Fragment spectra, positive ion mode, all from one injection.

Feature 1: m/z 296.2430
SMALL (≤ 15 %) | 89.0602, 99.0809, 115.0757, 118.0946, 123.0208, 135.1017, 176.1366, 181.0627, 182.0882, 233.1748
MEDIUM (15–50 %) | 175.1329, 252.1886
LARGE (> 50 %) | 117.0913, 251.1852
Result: [M+NH4]+ of C14H30O5; best candidate, uncertain: CCOCC(C)OCC(C)OCC(C)OCC(C)O. Likely class: Organooxygen compounds. Confidence 0.61. Eluted at 147 s.
Possible structures for C14H30O5 [M+NH4]+ (probability): CCOCC(C)OCC(C)OCC(C)OCC(C)O, p=61% | 2-[2-[2-(2-ethoxypropoxy)propoxy]propoxy]propan-1-ol, CCOC(C)COC(C)COC(C)COC(C)CO, p=6% | not listed, p=33%
Peak formulas, by exact mass: 89.0602: C4H9O2+ | 99.0809: C6H11O+ | 115.0757: C6H11O2+ | 117.0913: C6H13O2+ | 233.1748: C12H25O4+ (C2H9NO lost) | 251.1852: C12H27O5+ (C2H7N lost)

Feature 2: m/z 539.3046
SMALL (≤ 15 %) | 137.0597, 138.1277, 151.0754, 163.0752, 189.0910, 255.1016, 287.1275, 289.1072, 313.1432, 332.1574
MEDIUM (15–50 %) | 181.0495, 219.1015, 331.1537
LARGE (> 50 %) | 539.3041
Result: Tentative composition C23H48NaO12+. This ion alone may not settle the call. Confidence 0.62. Eluted at 149 s.
Peak formulas, by exact mass: 137.0597: C8H9O2+ | 151.0754: C9H11O2+ | 163.0752: C10H11O2+ | 181.0495: C9H9O4+ | 189.0910: C12H13O2+ | 219.1015: C13H15O3+ | 255.1016: C16H15O3+ | 287.1275: C17H19O4+ | 539.3041: C23H48NaO12+ precursor

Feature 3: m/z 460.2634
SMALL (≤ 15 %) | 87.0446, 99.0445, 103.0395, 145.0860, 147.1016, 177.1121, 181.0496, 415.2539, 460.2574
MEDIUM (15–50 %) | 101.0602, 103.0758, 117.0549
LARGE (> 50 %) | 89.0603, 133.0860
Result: Small ions: 147.1016 C7H15O3+, 145.0860 C7H13O3+, 117.0549 C5H9O3+, 103.0758 C5H11O2+, 103.0395 C4H7O3+, 101.0602 C5H9O2+, 99.0445 C5H7O2+, 89.0603 C4H9O2+, 87.0446 C4H7O2+. No formula scored well. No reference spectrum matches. Eluted at 148 s.

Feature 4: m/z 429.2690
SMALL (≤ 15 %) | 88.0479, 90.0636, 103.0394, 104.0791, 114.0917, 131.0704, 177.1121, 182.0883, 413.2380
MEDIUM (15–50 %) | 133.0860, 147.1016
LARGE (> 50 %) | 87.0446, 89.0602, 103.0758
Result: [M+H]+ of C19H40O10; best candidate, uncertain: nonaethylene glycol monomethyl ether, COCCOCCOCCOCCOCCOCCOCCOCCOCCO. Likely class: Organooxygen compounds. Confidence 0.53. Eluted at 147 s.
Possible structures for C19H40O10 [M+H]+ (probability): nonaethylene glycol monomethyl ether, COCCOCCOCCOCCOCCOCCOCCOCCOCCO, p=53% | not listed, p=47%
Peak formulas, by exact mass: 87.0446: C4H7O2+ | 89.0602: C4H9O2+ | 103.0394: C4H7O3+ | 103.0758: C5H11O2+ | 147.1016: C7H15O3+ | 177.1121: C8H17O4+ | 413.2380: C18H37O10+ (CH4 lost)

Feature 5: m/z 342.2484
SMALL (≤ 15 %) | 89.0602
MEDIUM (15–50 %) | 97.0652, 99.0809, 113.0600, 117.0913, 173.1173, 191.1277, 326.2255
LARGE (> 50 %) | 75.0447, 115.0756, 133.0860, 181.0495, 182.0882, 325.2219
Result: C15H36NO7+; most likely C15H32O7 as [M+NH4]+. No structure assigned. This scan alone may not settle the call. Confidence 0.90. Eluted at 147 s.
Possible structures for C15H32O7 [M+NH4]+ (probability): CCCOCCOCCOCCOCCOCCOCCO, p=31% | CC(C)OCCOCCOCCOCCOCCOCCO, p=3% | not listed, p=66%
Peak formulas, by exact mass: 75.0447: C3H7O2+ | 89.0602: C4H9O2+ | 97.0652: C6H9O+ | 99.0809: C6H11O+ | 113.0600: C6H9O2+ | 115.0756: C6H11O2+ | 117.0913: C6H13O2+ | 173.1173: C9H17O3+ | 325.2219: C15H33O7+ (NH3 lost)

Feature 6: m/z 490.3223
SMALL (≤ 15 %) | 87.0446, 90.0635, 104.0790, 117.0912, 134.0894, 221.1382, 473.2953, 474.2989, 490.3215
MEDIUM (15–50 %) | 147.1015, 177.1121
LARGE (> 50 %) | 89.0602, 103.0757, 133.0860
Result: [M+NH4]+ of C21H44O11, probably COCCOCCOCCOCCOCCOCCOCCOCCOCCOCCO. Likely class: Organooxygen compounds. Confidence 0.75. Eluted at 151 s.
Possible structures for C21H44O11 [M+NH4]+ (probability): COCCOCCOCCOCCOCCOCCOCCOCCOCCOCCO, p=75% | not listed, p=25%
Peak formulas, by exact mass: 87.0446: C4H7O2+ | 89.0602: C4H9O2+ | 103.0757: C5H11O2+ | 147.1015: C7H15O3+ | 177.1121: C8H17O4+ | 473.2953: C21H45O11+ (NH3 lost) | 490.3215: C21H48NO11+ precursor

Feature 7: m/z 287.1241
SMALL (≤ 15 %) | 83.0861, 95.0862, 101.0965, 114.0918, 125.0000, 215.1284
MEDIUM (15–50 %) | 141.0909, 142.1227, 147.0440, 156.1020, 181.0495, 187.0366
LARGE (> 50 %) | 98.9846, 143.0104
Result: Small ions: 156.1020 C8H14NO2+, 142.1227 C8H16NO+, 114.0918 C6H12NO+, 101.0965 C6H13O+, 95.0862 C7H11+, 83.0861 C6H11+. No formula scored well. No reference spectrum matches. Eluted at 149 s.

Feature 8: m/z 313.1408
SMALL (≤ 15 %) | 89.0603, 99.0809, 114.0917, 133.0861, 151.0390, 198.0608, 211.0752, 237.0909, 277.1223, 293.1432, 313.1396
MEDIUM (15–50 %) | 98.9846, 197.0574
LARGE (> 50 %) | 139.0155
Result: Small ions: 114.0917 C6H12NO+, 99.0809 C6H11O+, 89.0603 C4H9O2+. Formula candidates: C17H22NaO4+, score 0.17. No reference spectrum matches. Eluted at 149 s.

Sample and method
Listed for the study as a whole: Homo sapiens, environmental samples
Instrument: Orbitrap (Q-Exactive)
Preparation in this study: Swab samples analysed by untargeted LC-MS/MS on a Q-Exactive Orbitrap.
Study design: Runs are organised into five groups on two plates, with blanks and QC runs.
Material: swab
